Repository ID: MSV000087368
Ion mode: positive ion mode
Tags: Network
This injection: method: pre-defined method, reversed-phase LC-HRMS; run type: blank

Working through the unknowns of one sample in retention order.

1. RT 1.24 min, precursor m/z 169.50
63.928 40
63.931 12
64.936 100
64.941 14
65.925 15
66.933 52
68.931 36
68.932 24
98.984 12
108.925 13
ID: Likely inorganic or metal-containing ion. (p = 0.80)

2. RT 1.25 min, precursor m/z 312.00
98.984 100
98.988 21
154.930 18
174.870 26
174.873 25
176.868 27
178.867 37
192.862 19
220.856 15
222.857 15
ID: Likely inorganic or metal-containing ion. (p = 0.80)

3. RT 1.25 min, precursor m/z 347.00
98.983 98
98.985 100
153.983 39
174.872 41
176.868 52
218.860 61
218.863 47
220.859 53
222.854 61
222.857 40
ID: Likely inorganic or metal-containing ion. (p = 0.65)

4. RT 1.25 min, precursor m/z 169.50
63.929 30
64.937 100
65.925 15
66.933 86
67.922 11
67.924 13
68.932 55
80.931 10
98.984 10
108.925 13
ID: Likely inorganic or metal-containing ion. (p = 0.80)

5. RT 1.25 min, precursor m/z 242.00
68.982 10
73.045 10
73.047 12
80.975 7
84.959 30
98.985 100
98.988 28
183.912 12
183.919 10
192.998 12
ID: Likely inorganic or metal-containing ion. This scan alone may not settle the call. (p = 0.78)

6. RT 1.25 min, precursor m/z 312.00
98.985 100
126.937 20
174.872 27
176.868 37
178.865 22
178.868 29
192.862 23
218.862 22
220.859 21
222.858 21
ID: Likely inorganic or metal-containing ion. (p = 0.80)

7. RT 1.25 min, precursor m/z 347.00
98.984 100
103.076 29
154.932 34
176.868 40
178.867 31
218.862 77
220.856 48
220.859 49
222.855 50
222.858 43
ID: Likely inorganic or metal-containing ion. (p = 0.80)

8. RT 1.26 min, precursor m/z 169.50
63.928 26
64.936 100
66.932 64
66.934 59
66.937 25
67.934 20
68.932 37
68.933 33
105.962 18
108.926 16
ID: Likely inorganic or metal-containing ion. (p = 0.80)

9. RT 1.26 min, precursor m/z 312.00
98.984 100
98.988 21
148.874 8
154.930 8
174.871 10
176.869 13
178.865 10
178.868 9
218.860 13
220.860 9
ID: Likely inorganic or metal-containing ion. (p = 0.65)

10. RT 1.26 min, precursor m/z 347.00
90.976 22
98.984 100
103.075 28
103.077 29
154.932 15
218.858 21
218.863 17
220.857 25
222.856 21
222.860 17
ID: Likely inorganic or metal-containing ion. (p = 0.65)

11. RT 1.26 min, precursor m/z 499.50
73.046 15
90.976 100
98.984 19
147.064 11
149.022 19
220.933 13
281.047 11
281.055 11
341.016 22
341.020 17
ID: Likely inorganic or metal-containing ion. This scan alone may not settle the call. (p = 0.78)

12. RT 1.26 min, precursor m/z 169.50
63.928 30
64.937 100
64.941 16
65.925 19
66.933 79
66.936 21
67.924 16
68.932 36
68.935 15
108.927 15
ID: Likely inorganic or metal-containing ion. (p = 0.80)

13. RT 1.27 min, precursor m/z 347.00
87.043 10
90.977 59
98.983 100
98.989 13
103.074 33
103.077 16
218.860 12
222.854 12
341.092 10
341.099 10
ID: Likely inorganic or metal-containing ion. This scan alone may not settle the call. (p = 0.78)

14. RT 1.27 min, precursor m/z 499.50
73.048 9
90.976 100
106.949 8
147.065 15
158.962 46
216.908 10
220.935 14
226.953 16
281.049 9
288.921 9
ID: Likely inorganic or metal-containing ion. (p = 0.65)

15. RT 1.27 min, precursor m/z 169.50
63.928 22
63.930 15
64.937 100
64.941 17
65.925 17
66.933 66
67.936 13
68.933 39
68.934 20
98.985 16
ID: Likely inorganic or metal-containing ion. (p = 0.80)

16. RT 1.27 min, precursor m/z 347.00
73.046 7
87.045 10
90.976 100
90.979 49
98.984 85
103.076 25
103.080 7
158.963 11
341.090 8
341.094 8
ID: Likely inorganic or metal-containing ion. This scan alone may not settle the call. (p = 0.78)

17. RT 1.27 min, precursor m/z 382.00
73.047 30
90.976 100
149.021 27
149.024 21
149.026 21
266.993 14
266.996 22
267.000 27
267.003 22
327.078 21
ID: Unknown.

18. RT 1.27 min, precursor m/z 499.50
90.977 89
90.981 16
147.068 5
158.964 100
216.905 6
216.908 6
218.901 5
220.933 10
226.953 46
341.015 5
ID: Likely inorganic or metal-containing ion. (p = 0.80)

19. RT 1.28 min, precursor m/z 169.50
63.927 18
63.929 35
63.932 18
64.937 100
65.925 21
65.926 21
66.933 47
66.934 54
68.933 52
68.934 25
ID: Likely inorganic or metal-containing ion. This scan alone may not settle the call. (p = 0.78)

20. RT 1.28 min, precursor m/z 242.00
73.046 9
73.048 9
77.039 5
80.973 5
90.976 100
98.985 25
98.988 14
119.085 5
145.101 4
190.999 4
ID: Likely inorganic or metal-containing ion. This scan alone may not settle the call. (p = 0.78)

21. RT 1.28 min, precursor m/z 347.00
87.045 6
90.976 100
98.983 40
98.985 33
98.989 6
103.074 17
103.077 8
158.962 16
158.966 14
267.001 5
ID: Likely inorganic or metal-containing ion. This scan alone may not settle the call. (p = 0.78)

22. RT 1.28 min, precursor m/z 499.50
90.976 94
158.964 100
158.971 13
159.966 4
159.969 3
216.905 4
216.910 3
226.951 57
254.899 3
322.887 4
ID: Likely inorganic or metal-containing ion. (p = 0.80)

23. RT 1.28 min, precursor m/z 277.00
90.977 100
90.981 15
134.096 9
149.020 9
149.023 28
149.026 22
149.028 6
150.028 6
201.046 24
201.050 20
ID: Likely inorganic or metal-containing ion. This scan alone may not settle the call. (p = 0.78)

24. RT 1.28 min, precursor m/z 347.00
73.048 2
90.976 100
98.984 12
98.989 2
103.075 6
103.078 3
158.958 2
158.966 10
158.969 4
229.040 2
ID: Likely inorganic or metal-containing ion. This scan alone may not settle the call. (p = 0.78)

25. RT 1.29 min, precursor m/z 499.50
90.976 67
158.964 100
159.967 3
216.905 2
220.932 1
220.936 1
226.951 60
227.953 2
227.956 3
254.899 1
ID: Likely inorganic or metal-containing ion. (p = 0.80)

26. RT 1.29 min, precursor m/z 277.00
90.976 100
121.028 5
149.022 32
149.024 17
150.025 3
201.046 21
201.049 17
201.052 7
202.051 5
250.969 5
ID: Likely inorganic or metal-containing ion. This scan alone may not settle the call. (p = 0.78)

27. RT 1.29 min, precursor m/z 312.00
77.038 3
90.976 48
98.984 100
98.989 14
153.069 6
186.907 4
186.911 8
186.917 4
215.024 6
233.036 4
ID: Likely inorganic or metal-containing ion. This scan alone may not settle the call. (p = 0.78)

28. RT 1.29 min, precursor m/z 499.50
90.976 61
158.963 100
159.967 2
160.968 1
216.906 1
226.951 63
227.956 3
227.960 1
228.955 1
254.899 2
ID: Likely inorganic or metal-containing ion. (p = 0.80)

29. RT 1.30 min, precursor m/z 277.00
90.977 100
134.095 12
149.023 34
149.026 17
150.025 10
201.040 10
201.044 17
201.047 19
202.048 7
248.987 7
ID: Likely inorganic or metal-containing ion. This scan alone may not settle the call. (p = 0.78)

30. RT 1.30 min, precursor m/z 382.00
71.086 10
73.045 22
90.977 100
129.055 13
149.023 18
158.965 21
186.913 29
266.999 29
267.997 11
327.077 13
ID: Low-mass fragments fit 149.023 C8H5O3+, 71.086 C5H11+.

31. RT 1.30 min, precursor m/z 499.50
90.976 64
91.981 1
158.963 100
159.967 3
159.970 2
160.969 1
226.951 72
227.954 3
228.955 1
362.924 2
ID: Likely inorganic or metal-containing ion. (p = 0.80)

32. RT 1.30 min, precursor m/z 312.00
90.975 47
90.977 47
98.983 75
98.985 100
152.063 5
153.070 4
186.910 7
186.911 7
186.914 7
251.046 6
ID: Likely inorganic or metal-containing ion. This scan alone may not settle the call. (p = 0.78)

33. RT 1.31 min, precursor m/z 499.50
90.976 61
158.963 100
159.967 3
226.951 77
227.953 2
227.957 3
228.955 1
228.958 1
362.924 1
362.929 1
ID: Likely inorganic or metal-containing ion. (p = 0.80)

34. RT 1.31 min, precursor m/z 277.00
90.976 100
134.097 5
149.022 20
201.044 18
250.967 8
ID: Likely inorganic or metal-containing ion. This scan alone may not settle the call. (p = 0.78)
